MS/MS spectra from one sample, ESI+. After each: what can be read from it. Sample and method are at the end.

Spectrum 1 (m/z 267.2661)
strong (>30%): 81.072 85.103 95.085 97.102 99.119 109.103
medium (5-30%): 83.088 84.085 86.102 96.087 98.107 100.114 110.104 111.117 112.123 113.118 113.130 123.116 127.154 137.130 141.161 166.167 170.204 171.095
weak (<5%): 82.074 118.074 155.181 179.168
The ion is C18H35O+. RT = 8.0 min

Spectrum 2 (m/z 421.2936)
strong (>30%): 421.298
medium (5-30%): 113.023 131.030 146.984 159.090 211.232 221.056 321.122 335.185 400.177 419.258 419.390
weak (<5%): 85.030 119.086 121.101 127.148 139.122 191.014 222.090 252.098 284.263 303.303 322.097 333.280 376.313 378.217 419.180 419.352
Low-mass fragments fit 127.148 C9H19+, 85.030 C4H5O2+. RT = 7.7 min

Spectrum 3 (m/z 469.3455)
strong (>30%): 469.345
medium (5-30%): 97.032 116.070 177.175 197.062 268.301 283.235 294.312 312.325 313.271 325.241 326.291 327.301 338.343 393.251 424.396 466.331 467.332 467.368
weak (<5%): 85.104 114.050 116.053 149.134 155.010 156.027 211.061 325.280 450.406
Low-mass fragments fit 149.134 C11H17+, 116.070 C5H10NO2+. RT = 8.0 min

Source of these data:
Organism or sample type: Homo sapiens
Instrument: impact
Material: feces
Clinical group: healthy
Method: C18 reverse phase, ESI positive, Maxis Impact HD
Extract: ethanol-water (9:1)
Time: day 12
Title: Malawi Legume Study
Tags: Stool, metabolomics
